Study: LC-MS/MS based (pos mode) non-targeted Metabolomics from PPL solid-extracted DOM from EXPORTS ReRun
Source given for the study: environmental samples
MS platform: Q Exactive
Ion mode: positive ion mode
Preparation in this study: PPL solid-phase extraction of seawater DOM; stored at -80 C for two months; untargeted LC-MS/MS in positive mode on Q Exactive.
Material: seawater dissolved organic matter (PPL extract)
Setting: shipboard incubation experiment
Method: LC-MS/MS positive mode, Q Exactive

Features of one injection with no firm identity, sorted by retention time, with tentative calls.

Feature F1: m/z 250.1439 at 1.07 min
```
98.060 = 26 (C5H8NO+ (C9H12O2 lost));
126.055 = 33 (C6H8NO2+ (C8H12O lost));
138.055 = 19 (C7H8NO2+ (C7H12O lost));
140.071 = 32 (C7H10NO2+ (C7H10O lost));
141.055 = 19 (C7H9O3+ (C7H11N lost));
176.107 = 30 (C11H14NO+ (C3H6O2 lost));
190.086 = 27 (C11H12NO2+ (C3H8O lost));
190.123 = 28 (C12H16NO+ (C2H4O2 lost));
204.102 = 30 (C12H14NO2+ (C2H6O lost));
206.117 = 24 (C12H16NO2+ (C2H4O lost));
222.972 = 22;
232.097 = 43;
232.136 = 52;
250.144 = 999 (precursor)
```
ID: Ion formula probably C14H20NO3+.

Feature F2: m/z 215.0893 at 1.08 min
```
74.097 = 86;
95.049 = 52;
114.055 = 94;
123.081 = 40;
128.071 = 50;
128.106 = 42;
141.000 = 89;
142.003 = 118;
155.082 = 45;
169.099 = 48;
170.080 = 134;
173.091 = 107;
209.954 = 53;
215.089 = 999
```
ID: Fragments with one fitting formula: 155.082 C7H11N2O2+.

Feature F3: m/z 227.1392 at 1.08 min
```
55.055 = 72 (C4H7+ (C7H12N2O3 lost));
59.061 = 87 (C2H7N2+ (C9H12O3 lost));
100.076 = 226 (C5H10NO+ (C6H9NO2 lost));
100.113 = 999 (C6H14N+ (C5H5NO3 lost));
109.065 = 69 (C7H9O+ (C4H10N2O2 lost));
111.044 = 73 (C6H7O2+ (C5H12N2O lost));
128.070 = 133 (C6H10NO2+ (C5H9NO lost));
166.122 = 87 (C10H16NO+ (CH3NO2 lost));
180.960 = 65;
182.118 = 85 (C10H16NO2+ (CH3NO lost));
209.129 = 76 (C11H17N2O2+ (H2O lost));
209.165 = 196;
210.112 = 311 (C11H16NO3+ (NH3 lost));
227.138 = 672 (precursor)
```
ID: Likely formula C11H18N2O3 ([M+H]+, ion C11H19N2O3+).

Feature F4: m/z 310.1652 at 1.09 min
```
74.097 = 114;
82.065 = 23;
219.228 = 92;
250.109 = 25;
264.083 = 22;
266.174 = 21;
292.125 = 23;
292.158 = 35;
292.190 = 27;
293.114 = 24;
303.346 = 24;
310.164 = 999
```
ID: Fragments with one fitting formula: 82.065 C5H8N+, 74.097 C4H12N+.

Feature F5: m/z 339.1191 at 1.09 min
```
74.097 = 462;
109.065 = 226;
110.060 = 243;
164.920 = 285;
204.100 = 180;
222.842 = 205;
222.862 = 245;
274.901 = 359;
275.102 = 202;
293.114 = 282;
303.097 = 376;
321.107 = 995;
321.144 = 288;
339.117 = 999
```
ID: Ion formula probably C15H19N2O7+. This scan alone may not settle the call.

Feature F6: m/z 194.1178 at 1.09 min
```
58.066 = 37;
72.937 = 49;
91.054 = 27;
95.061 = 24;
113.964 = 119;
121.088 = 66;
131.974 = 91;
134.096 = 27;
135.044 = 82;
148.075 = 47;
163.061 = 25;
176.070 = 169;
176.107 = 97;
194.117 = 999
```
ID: Ion formula probably C11H16NO2+.

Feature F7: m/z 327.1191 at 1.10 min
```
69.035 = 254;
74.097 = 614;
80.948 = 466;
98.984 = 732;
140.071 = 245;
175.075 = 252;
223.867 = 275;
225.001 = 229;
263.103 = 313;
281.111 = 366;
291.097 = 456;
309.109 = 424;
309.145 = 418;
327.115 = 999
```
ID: Ion formula probably C14H19N2O7+. This scan alone may not settle the call.

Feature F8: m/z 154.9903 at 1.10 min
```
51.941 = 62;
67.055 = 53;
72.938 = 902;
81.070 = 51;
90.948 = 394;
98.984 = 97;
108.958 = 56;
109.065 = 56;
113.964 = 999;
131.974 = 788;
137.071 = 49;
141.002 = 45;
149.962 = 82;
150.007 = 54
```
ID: Likely inorganic or metal-containing ion.

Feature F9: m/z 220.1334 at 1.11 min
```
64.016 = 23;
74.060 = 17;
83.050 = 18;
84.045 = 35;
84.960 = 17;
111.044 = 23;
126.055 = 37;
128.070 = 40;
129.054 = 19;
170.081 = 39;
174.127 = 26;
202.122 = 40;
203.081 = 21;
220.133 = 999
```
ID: Ion formula probably C13H18NO2+. This scan alone may not settle the call.

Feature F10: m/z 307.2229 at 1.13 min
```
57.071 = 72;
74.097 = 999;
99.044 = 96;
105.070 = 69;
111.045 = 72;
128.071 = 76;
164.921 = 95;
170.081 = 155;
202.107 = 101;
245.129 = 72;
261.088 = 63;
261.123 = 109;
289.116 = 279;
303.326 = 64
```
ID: Fragments with one fitting formula: 105.070 C8H9+, 99.044 C5H7O2+.

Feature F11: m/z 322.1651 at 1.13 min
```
74.097 = 168 (C4H12N+);
80.948 = 36;
82.066 = 25 (C5H8N+);
110.060 = 33 (C6H8NO+);
184.235 = 26;
194.117 = 214 (C11H16NO2+ (C6H8O3 lost));
261.123 = 26;
278.138 = 26 (C15H20NO4+ (C2H4O lost));
301.857 = 32;
304.157 = 47;
322.165 = 999 (precursor)
```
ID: Ion formula probably C17H24NO5+.

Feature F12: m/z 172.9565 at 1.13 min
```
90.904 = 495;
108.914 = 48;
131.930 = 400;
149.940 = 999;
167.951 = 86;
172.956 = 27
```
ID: Likely inorganic or metal-containing ion.

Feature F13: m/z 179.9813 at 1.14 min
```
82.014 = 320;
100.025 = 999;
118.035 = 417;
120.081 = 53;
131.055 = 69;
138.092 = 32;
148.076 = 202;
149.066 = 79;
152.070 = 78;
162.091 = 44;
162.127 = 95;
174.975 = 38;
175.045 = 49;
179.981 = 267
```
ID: Mass differences fit SO3 to 100.025.

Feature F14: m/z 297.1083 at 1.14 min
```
95.050 = 108 (C6H7O+);
124.076 = 114 (C7H10NO+ (C6H7NO5 lost));
181.098 = 103 (C9H13N2O2+ (C4H4O4 lost));
190.086 = 154 (C11H12NO2+ (C2H5NO4 lost));
208.097 = 111 (C11H14NO3+ (C2H3NO3 lost));
219.076 = 122 (C11H11N2O3+ (C2H6O3 lost));
233.092 = 290 (C12H13N2O3+ (CH2O2 + H2O lost));
237.122 = 114;
251.102 = 375;
261.086 = 247;
261.119 = 118;
279.097 = 539 (C13H15N2O5+ (H2O lost));
279.135 = 242;
297.107 = 999 (precursor)
```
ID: Likely formula C13H16N2O6 ([M+H]+, ion C13H17N2O6+).

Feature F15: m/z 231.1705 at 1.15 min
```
55.055 = 68 (C4H7+ (C7H16N2O3 lost));
83.086 = 230 (C6H11+ (C5H12N2O3 lost));
87.044 = 62 (C4H7O2+ (C7H16N2O lost));
100.040 = 356 (C4H6NO2+ (C7H17NO lost));
100.112 = 999 (C6H14N+ (C5H9NO3 lost));
105.003 = 78;
115.039 = 365 (C5H7O3+ (C6H16N2 lost));
117.139 = 68 (C6H17N2+ (C5H6O3 lost));
159.051 = 129;
181.133 = 96 (C10H17N2O+ (CH6O2 lost));
182.118 = 179 (C10H16NO2+ (CH7NO lost));
199.144 = 366 (C10H19N2O2+ (CH4O lost));
213.160 = 76 (C11H21N2O2+ (H2O lost));
231.171 = 661 (precursor)
```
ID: [M+H]+ of C11H22N2O3; best candidate, uncertain: methyl 4-(6-aminohexylamino)-4-oxobutanoate, COC(=O)CCC(=O)NCCCCCCN.
Candidates for C11H22N2O3 [M+H]+, with the chance of each: methyl 4-(6-aminohexylamino)-4-oxobutanoate, COC(=O)CCC(=O)NCCCCCCN, p=0.56 | 5-(6-aminohexylamino)-5-oxopentanoic acid, NCCCCCCNC(=O)CCCC(=O)O, p=0.06 | not listed, p=0.38

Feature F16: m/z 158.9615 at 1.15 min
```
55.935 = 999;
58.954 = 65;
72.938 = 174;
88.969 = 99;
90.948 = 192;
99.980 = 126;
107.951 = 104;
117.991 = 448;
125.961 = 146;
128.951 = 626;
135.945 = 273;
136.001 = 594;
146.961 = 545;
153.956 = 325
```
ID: Likely inorganic or metal-containing ion.

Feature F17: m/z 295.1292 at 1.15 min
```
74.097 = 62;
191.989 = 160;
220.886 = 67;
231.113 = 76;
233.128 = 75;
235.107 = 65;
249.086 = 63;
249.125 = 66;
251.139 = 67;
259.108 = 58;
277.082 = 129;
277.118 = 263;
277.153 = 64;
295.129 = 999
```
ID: Ion formula probably C14H19N2O5+.

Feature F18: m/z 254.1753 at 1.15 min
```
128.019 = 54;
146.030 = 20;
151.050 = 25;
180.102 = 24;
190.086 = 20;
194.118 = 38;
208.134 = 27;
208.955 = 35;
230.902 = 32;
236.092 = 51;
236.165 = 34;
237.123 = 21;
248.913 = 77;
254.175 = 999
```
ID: Ion formula C14H24NO3+; adduct and structure open. This scan alone may not settle the call.

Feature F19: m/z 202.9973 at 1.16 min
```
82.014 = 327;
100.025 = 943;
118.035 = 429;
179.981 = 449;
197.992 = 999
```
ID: Probably not a sample metabolite as such: magnesium adduct ion, MgC4H7N2O4S+.

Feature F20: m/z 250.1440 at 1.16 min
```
98.060 = 21 (C5H8NO+ (C9H12O2 lost));
126.055 = 23 (C6H8NO2+ (C8H12O lost));
138.055 = 19 (C7H8NO2+ (C7H12O lost));
140.071 = 19 (C7H10NO2+ (C7H10O lost));
162.091 = 24 (C10H12NO+ (C4H8O2 lost));
176.107 = 39 (C11H14NO+ (C3H6O2 lost));
190.086 = 21 (C11H12NO2+ (C3H8O lost));
190.122 = 25 (C12H16NO+ (C2H4O2 lost));
204.102 = 29 (C12H14NO2+ (C2H6O lost));
206.117 = 30 (C12H16NO2+ (C2H4O lost));
220.023 = 19;
232.094 = 53;
232.135 = 52;
250.143 = 999 (precursor)
```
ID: Ion formula C14H20NO3+; adduct and structure open.

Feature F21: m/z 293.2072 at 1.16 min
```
57.071 = 126 (C4H9+);
74.097 = 999 (C4H12N+);
80.948 = 68;
164.920 = 61;
170.081 = 214;
188.091 = 74;
190.988 = 53;
231.113 = 80;
247.108 = 59;
247.144 = 96;
249.123 = 57;
264.871 = 55;
275.103 = 122;
275.139 = 133
```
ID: Ion formula probably C13H29N2O5+. This ion alone may not settle the call.

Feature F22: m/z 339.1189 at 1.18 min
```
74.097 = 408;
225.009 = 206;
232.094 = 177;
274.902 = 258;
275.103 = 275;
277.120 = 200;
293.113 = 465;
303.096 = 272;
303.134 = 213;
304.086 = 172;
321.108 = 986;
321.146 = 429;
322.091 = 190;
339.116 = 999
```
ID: Likely formula C15H18N2O7 ([M+H]+, ion C15H19N2O7+).

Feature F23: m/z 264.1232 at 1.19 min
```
144.066 = 77 (C6H10NO3+ (C8H8O lost));
181.146 = 26;
196.097 = 102 (C10H14NO3+ (C4H4O lost));
202.123 = 23 (C13H16NO+ (CH2O3 lost));
204.101 = 31;
218.117 = 35 (C13H16NO2+ (CH2O2 lost));
219.757 = 35;
219.782 = 26;
220.133 = 22 (C13H18NO2+ (CO2 lost));
222.112 = 49 (C12H16NO3+ (C2H2O lost));
236.091 = 24;
246.113 = 49 (C14H16NO3+ (H2O lost));
246.152 = 22;
264.123 = 999 (precursor)
```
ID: Likely formula C14H17NO4 ([M+H]+, ion C14H18NO4+).

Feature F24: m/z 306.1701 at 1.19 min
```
74.066 = 15;
74.097 = 35 (C4H12N+);
80.880 = 15;
96.081 = 116 (C6H10N+);
162.054 = 21;
200.110 = 21;
228.099 = 22;
260.130 = 22 (C15H18NO3+ (C2H6O lost));
274.144 = 90 (C16H20NO3+ (CH4O lost));
288.127 = 35;
289.119 = 20;
306.170 = 999 (precursor)
```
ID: Ion formula C17H24NO4+; adduct and structure open. This scan alone may not settle the call.

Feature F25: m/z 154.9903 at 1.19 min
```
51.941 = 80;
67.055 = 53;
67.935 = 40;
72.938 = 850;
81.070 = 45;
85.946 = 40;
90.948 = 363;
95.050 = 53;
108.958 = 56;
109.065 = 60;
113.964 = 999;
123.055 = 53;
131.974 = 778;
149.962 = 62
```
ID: Likely inorganic or metal-containing ion.

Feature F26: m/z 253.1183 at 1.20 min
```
124.076 = 59 (C7H10NO+ (C5H7NO3 lost));
163.123 = 81 (C10H15N2+ (C2H2O4 lost));
191.118 = 57 (C11H15N2O+ (CH2O3 lost));
193.098 = 87 (C10H13N2O2+ (C2H4O2 lost));
207.077 = 78 (C10H11N2O3+ (C2H6O lost));
207.115 = 106;
208.096 = 59;
211.901 = 121;
221.129 = 69;
229.911 = 59;
235.108 = 395 (C12H15N2O3+ (H2O lost));
235.144 = 178;
247.878 = 135;
253.118 = 999 (precursor)
```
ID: Likely formula C12H16N2O4 ([M+H]+, ion C12H17N2O4+).
Candidates for C12H16N2O4 [M+H]+, with the chance of each: 3-ethyl-2,5-pyrazinedipropanoic acid, CCc1nc(CCC(=O)O)cnc1CCC(=O)O, p=0.16 | not listed, p=0.84

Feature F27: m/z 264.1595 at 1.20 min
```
144.065 = 46 (C6H10NO3+ (C9H12 lost));
160.112 = 30 (C11H14N+ (C4H8O3 lost));
196.097 = 78 (C10H14NO3+ (C5H8 lost));
200.106 = 20;
204.102 = 32 (C12H14NO2+ (C3H8O lost));
218.081 = 27;
218.117 = 45 (C13H16NO2+ (C2H6O lost));
221.855 = 21;
221.879 = 22;
222.112 = 39;
236.092 = 23;
246.113 = 87;
246.149 = 32 (C15H20NO2+ (H2O lost));
264.159 = 999 (precursor)
```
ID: Ion formula C15H22NO3+; adduct and structure open. This scan alone may not settle the call.

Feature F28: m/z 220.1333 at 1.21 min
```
60.045 = 20 (C2H6NO+ (C11H12O lost));
83.049 = 23 (C5H7O+ (C8H11NO lost));
84.045 = 30 (C4H6NO+ (C9H12O lost));
86.061 = 21 (C4H8NO+ (C9H10O lost));
110.060 = 30 (C6H8NO+ (C7H10O lost));
111.045 = 85 (C6H7O2+ (C7H11N lost));
126.055 = 37 (C6H8NO2+ (C7H10 lost));
128.071 = 196 (C6H10NO2+ (C7H8 lost));
170.081 = 154;
174.127 = 28;
188.091 = 17;
202.124 = 41 (C13H16NO+ (H2O lost));
203.081 = 19;
220.133 = 999 (precursor)
```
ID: Likely formula C13H17NO2 ([M+H]+, ion C13H18NO2+).

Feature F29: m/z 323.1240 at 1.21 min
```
74.097 = 217 (C4H12N+);
163.075 = 46 (C10H11O2+ (C5H8N2O4 lost));
175.075 = 54 (C11H11O2+ (C4H8N2O4 lost));
221.092 = 53 (C11H13N2O3+ (C4H6O3 lost));
249.123 = 58;
259.107 = 79;
277.118 = 133 (C14H17N2O4+ (CH2O2 lost));
278.102 = 70 (C14H16NO5+ (CH3NO lost));
287.103 = 64 (C15H15N2O4+ (2 H2O lost));
303.331 = 48;
305.076 = 62;
305.113 = 311;
305.151 = 105;
323.123 = 999 (precursor)
```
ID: Likely formula C15H18N2O6 ([M+H]+, ion C15H19N2O6+).
